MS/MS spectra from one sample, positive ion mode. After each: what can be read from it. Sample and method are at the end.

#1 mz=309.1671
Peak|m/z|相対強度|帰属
1|309.1656|100|C12H25N2O7+ (precursor)
2|86.0966|52|C5H12N+
3|251.0913|42|
4|84.0810|20|C5H10N+
5|70.0655|14|C4H8N+
6|120.0809|9|C8H10N+
7|130.0862|8|C6H12NO2+
8|72.0813|7|C4H10N+
9|116.0704|7|C5H10NO2+
10|110.0710|6|
11|147.1124|6|C6H15N2O2+
12|129.1018|6|C6H13N2O+
13|136.0753|5|C8H10NO+
14|199.1792|5|
15|69.0701|5|C5H9+
16|258.1451|2|
17|56.0498|2|C3H6N+
18|292.1533|2|
19|151.0384|2|
20|156.0760|2|
21|162.0548|2|
22|84.0443|2|
23|251.0670|2|
24|227.1755|2|
25|173.0513|2|
26|87.0998|2|
27|60.0448|2|
28|177.0535|1|
Call: Tentative composition C12H25N2O7+. This spectrum alone may not be enough to confirm it. Eluted at 1.9 min.
Candidates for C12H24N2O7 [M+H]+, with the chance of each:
- fructosyl-lysine, NC(CCCCNCC(=O)C(O)C(O)C(O)CO)C(=O)O, p=0.29
- other, p=0.71

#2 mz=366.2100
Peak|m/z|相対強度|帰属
1|86.0966|100|C5H12N+
2|157.1337|50|
3|120.0808|44|C8H10N+
4|70.0655|34|C4H8N+
5|84.0809|27|C5H10N+
6|72.0811|15|C4H10N+
7|185.1283|14|
8|116.0708|14|C5H10NO2+
9|110.0714|13|
10|130.0863|12|C6H12NO2+
11|182.0813|11|C9H12NO3+
12|136.0760|10|C8H10NO+
13|166.0866|10|C9H12NO2+
14|233.1648|9|
15|147.1131|8|
16|84.0444|8|C4H6NO+
17|129.1023|6|
18|165.0543|5|C9H9O3+
19|349.0006|5|
20|158.1369|4|
21|60.0449|4|
22|264.1709|4|
23|142.0499|4|
24|74.0602|3|
25|128.0710|3|
26|261.1586|3|
27|138.0547|3|
28|287.0538|3|
Call: Tentative composition C14H33NNaO8+. This ion alone may not settle the call. Eluted at 1.9 min.

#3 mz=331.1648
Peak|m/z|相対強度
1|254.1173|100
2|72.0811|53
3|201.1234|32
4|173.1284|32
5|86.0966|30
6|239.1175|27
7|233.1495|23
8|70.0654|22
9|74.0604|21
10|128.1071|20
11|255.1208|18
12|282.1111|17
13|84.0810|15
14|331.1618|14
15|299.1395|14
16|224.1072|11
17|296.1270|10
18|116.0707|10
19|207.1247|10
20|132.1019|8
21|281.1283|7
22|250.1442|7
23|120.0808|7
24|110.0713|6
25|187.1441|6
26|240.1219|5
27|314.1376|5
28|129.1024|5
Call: Losses from the precursor: CH4O to 299.1395, H2O + NH3 to 296.1270. Ranked ion formulas (unconfirmed): C18H23N2O4+ 0.77. If right, neutral C18H22N2O4, [M+H]+. Under C18H23N2O4+: peaks explained: 314.1376 C18H20NO4+, 299.1395 C17H19N2O3+, 296.1270 C18H18NO3+, 282.1111 C17H16NO3+, 281.1283 C17H17N2O2+, 254.1173 C16H16NO2+, 250.1442 C14H20NO3+, 239.1175 C15H15N2O+, 224.1072 C15H14NO+, 201.1234 C9H17N2O3+, 173.1284 C8H17N2O2+, 132.1019 C6H14NO2+, 129.1024 C6H13N2O+, 128.1071 C7H14NO+, 120.0808 C8H10N+, 116.0707 C5H10NO2+, 86.0966 C5H12N+, 84.0810 C5H10N+, 74.0604 C3H8NO+, 72.0811 C4H10N+, 70.0654 C4H8N+. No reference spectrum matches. Eluted at 1.9 min.

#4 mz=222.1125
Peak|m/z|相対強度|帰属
1|222.1127|100|C12H16NO3+ (precursor)
2|178.1226|47|C11H16NO+ (loss of CO2)
3|119.0492|44|C8H7O+
4|58.0656|42|C3H8N+
5|163.0392|17|C9H7O3+ (loss of C3H9N)
6|176.0706|15|C10H10NO2+ (loss of C2H6O)
7|95.0856|13|C7H11+
8|135.0440|13|C8H7O2+ (loss of C4H9NO)
9|90.9766|12|
10|91.0544|12|C7H7+
11|84.0809|9|C5H10N+
12|81.0701|9|C6H9+
13|146.0600|9|C9H8NO+ (loss of C3H8O2)
14|163.0750|9|C10H11O2+ (loss of C2H5NO)
15|199.9963|8|
16|107.0856|8|C8H11+
17|109.1013|7|C8H13+
18|176.9811|7|
19|130.0654|7|C9H8N+ (loss of C3H8O3)
20|191.1181|4|
21|119.0857|4|C9H11+
22|174.9854|4|
23|159.1167|4|
24|70.0654|3|C4H8N+
25|95.0492|3|C6H7O+
26|162.0553|3|C9H8NO2+ (loss of C3H8O)
27|59.0734|3|
28|179.1265|3|
Call: Tentative composition C12H16NO3+. Eluted at 1.9 min.

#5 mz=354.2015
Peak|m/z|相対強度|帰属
1|354.2025|100|C15H29N3NaO5+ (precursor)
2|308.1963|61|C14H27N3NaO3+ (loss of CH2O2)
3|309.2009|11|
4|70.0654|8|C4H8N+
5|86.0965|7|C5H12N+
6|84.0809|7|C5H10N+
7|290.1865|6|
8|110.0714|6|C5H8N3+
9|275.1747|5|C14H24N2NaO2+ (loss of CH5NO3)
10|293.1855|5|C14H26N2NaO3+ (loss of CH3NO2)
11|116.0707|5|C5H10NO2+
12|272.1760|5|
13|293.1491|4|C13H22N2NaO4+ (loss of C2H7NO)
14|120.0810|4|C8H10N+
15|72.0811|3|C4H10N+
16|129.1023|3|C6H13N2O+
17|130.0861|3|C6H12NO2+
18|273.1588|2|
19|310.2126|2|
20|182.0452|1|
21|95.0605|1|
22|137.0602|1|
23|115.0868|1|
24|60.0449|1|
25|147.1129|1|
26|84.0445|1|
27|281.1847|1|
28|336.1912|1|
Call: Tentative composition C15H29N3NaO5+. A better scan would help confirm this. Eluted at 1.8 min.

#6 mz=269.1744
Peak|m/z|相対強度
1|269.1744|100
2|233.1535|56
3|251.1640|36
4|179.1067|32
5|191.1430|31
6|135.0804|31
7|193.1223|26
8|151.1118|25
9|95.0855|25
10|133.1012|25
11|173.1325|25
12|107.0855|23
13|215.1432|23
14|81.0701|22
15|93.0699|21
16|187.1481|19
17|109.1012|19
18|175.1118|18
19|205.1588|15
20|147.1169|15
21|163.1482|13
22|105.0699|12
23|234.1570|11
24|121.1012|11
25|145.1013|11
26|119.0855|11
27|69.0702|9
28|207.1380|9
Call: Losses from the precursor: H2O to 251.1640, 2 H2O to 233.1535, 3 H2O to 215.1432, CH2O2 + H2O to 205.1588. By mass alone: 163.1482 C12H19+, 147.1169 C11H15+, 133.1012 C10H13+, 121.1012 C9H13+, 119.0855 C9H11+, 109.1012 C8H13+, 107.0855 C8H11+, 105.0699 C8H9+, 95.0855 C7H11+, 93.0699 C7H9+, 81.0701 C6H9+, 69.0702 C5H9+. No confident formula. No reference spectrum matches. Eluted at 1.9 min.

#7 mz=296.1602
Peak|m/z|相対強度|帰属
1|296.1599|100|C14H22N3O4+ (precursor)
2|162.1027|18|C9H12N3+
3|84.0810|5|C5H10N+
4|86.0965|4|C5H12N+
5|70.0655|4|C4H8N+
6|99.0442|3|C5H7O2+
7|260.0936|3|
8|126.0220|3|
9|120.0806|3|C8H10N+
10|163.1065|2|
11|130.0861|2|C6H12NO2+
12|278.1070|2|
13|72.0810|2|C4H10N+
14|116.0705|1|C5H10NO2+
15|278.1488|1|C14H20N3O3+ (loss of H2O)
16|117.0545|1|C5H9O3+
17|161.0954|1|C11H13O+
18|110.0712|1|C5H8N3+
19|136.0752|1|C8H10NO+
20|261.0963|1|
21|232.9276|1|
22|67.0546|1|
23|232.0991|1|
24|69.0340|1|
Call: Tentative composition C14H22N3O4+. A better scan would help confirm this. Eluted at 1.9 min.

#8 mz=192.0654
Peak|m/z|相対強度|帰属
1|146.0600|100|C9H8NO+ (loss of CH2O2)
2|192.0654|11|C10H10NO3+ (precursor)
3|147.0635|11|
Call: [M+H]+ of C10H9NO3; best candidate, uncertain: 5-hydroxyindole-3-acetic acid, O=C(O)Cc1c[nH]c2ccc(O)cc12. Eluted at 1.9 min.
Candidates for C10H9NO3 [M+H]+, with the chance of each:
- 5-hydroxyindole-3-acetic acid, O=C(O)Cc1c[nH]c2ccc(O)cc12, p=0.52
- (2-oxo-2,3-dihydro-1H-indol-3-yl)acetic acid, O=C(O)CC1C(O)=Nc2ccccc21, p=0.04
- other, p=0.44

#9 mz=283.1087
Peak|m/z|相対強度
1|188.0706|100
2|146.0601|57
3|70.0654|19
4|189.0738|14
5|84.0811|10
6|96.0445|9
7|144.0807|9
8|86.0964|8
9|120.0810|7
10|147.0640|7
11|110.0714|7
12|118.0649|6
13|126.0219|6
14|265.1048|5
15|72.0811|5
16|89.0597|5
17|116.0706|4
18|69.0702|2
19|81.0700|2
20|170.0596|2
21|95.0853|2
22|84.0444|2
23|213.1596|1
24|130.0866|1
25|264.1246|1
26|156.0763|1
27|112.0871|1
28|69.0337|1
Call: By mass alone: 144.0807 C10H10N+, 120.0810 C8H10N+, 118.0649 C8H8N+, 86.0964 C5H12N+, 84.0811 C5H10N+, 72.0811 C4H10N+, 70.0654 C4H8N+. Ranked ion formulas (unconfirmed): C16H15N2O3+ 0.16. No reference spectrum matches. Eluted at 1.9 min.

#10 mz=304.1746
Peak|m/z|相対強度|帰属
1|118.0499|100|C4H8NO3+
2|72.0447|20|C3H6NO+
3|72.0811|18|C4H10N+
4|188.0706|14|C11H10NO2+
5|304.1739|12|C14H26NO6+ (precursor)
6|159.0917|8|
7|205.0972|8|
8|86.0967|8|C5H12N+
9|84.0808|7|C5H10N+
10|197.0442|7|
11|120.0808|6|C8H10N+
12|70.0656|6|C4H8N+
13|180.1016|5|
14|119.0537|4|
15|287.1375|4|
16|116.0706|3|
17|130.0862|3|
18|144.0810|3|
19|258.1686|3|
20|147.1130|3|
21|110.0714|3|
22|158.1177|2|
23|132.0804|2|
24|100.0395|2|
25|84.0447|2|
26|241.0699|2|
27|170.0600|1|
28|130.0650|1|
Call: Tentative composition C14H26NO6+. Eluted at 1.9 min.
Candidates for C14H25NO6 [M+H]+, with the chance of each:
- CC(C)(C)OC(=O)CN(CC(=O)O)CC(=O)OC(C)(C)C, p=0.23
- other, p=0.77

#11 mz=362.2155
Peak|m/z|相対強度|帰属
1|84.0809|100|C5H10N+
2|86.0966|82|C5H12N+
3|216.0881|55|C9H14NO5+
4|70.0655|49|C4H8N+
5|84.0446|38|C4H6NO+
6|283.0851|38|
7|362.2138|36|C17H32NO7+ (precursor)
8|265.0740|33|
9|129.1021|32|
10|126.0548|32|C6H8NO2+
11|136.0757|30|C8H10NO+
12|72.0811|28|C4H10N+
13|130.0859|28|C6H12NO2+
14|116.0707|25|C5H10NO2+
15|147.1130|19|
16|120.0809|17|C8H10N+
17|165.0911|15|C10H13O2+
18|57.0705|15|C4H9+
19|95.0857|14|C7H11+
20|85.0287|13|C4H5O2+
21|149.0235|8|C8H5O3+
22|110.0715|7|
23|74.0602|7|C3H8NO+
24|205.0533|6|
25|223.0645|6|
26|235.0688|6|
27|138.0554|6|C7H8NO2+
28|69.0701|5|C5H9+
Call: Likely the lipid CAR 10:1;O3 (C17H31NO7, [M+H]+). A better scan would help confirm this. Eluted at 1.8 min.

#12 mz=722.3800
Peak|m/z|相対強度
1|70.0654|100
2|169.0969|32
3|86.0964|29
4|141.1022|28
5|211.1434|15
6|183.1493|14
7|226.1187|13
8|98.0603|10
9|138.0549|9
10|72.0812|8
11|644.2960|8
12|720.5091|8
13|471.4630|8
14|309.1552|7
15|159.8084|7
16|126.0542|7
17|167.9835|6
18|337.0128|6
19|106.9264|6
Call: By mass alone: 86.0964 C5H12N+, 72.0812 C4H10N+, 70.0654 C4H8N+. No confident formula. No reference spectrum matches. Eluted at 1.9 min.

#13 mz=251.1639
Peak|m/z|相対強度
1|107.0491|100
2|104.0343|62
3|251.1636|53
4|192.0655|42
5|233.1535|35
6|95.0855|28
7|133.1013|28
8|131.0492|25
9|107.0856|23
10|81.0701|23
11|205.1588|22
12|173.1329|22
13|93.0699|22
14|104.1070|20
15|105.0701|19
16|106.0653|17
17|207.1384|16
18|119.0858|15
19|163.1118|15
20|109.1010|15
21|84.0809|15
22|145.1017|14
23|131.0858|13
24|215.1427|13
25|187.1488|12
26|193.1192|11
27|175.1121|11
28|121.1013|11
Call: Losses from the precursor: H2O to 233.1535, 2 H2O to 215.1427, CH2O2 to 205.1588, CH2O2 + H2O to 187.1488. By mass alone: 173.1329 C13H17+, 145.1017 C11H13+, 133.1013 C10H13+, 131.0858 C10H11+, 121.1013 C9H13+, 119.0858 C9H11+, 109.1010 C8H13+, 107.0856 C8H11+, 105.0701 C8H9+, 104.1070 C5H14NO+, 95.0855 C7H11+, 93.0699 C7H9+, 84.0809 C5H10N+, 81.0701 C6H9+. No confident formula. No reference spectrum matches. Eluted at 1.9 min.

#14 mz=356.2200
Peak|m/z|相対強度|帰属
1|356.2183|100|C17H30N3O5+ (precursor)
2|70.0655|56|C4H8N+
3|86.0965|44|C5H12N+
4|110.0714|41|C5H8N3+
5|268.2016|32|C14H26N3O2+ (loss of C3H4O3)
6|72.0812|25|C4H10N+
7|181.0971|22|C9H13N2O2+
8|339.2021|22|
9|209.0917|20|C10H13N2O3+
10|310.2116|19|C16H28N3O3+ (loss of CH2O2)
11|84.0810|19|C5H10N+
12|116.0709|18|C5H10NO2+
13|314.2059|15|C15H28N3O4+ (loss of C2H2O)
14|180.1136|12|C9H14N3O+
15|152.0815|12|C7H10N3O+
16|84.0445|12|C4H6NO+
17|198.0869|11|C8H12N3O3+
18|208.1081|11|C10H14N3O2+
19|253.1374|10|
20|156.0770|9|C6H10N3O2+
21|95.0603|9|C5H7N2+
22|74.0603|8|C3H8NO+
23|120.0809|8|C8H10N+
24|130.0862|8|C6H12NO2+
25|132.1021|7|C6H14NO2+
26|226.1190|4|C10H16N3O3+
27|112.0868|4|C5H10N3+
28|83.0603|4|C4H7N2+
Call: Tentative composition C17H30N3O5+. Eluted at 1.9 min.

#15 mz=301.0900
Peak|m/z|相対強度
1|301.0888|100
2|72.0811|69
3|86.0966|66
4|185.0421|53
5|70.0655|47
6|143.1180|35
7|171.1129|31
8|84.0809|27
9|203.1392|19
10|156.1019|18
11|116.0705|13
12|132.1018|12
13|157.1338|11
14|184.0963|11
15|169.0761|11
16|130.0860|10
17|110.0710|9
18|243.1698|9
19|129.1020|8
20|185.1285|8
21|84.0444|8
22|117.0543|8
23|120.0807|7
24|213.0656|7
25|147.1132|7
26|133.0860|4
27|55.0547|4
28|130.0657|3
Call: By mass alone: 120.0807 C8H10N+, 117.0543 C5H9O3+, 116.0705 C5H10NO2+, 86.0966 C5H12N+, 84.0809 C5H10N+, 84.0444 C4H6NO+, 72.0811 C4H10N+, 70.0655 C4H8N+, 55.0547 C4H7+. No confident formula. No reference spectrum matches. Eluted at 1.9 min.

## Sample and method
Organism: Mus musculus
Mass spectrometer: Q Exactive
Preparation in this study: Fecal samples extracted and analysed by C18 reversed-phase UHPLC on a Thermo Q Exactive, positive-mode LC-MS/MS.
Sample metadata: medium: regular chow diet; time: day 2 of sleep disruption; treatment: control (no sleep disruption); strain: C57BL/6N; material: feces; latitude and longitude as deposited: 42.06 N, 87.67 W; method: C18 RP UHPLC, Q Exactive, positive mode
Data set: ONR MouseStudy
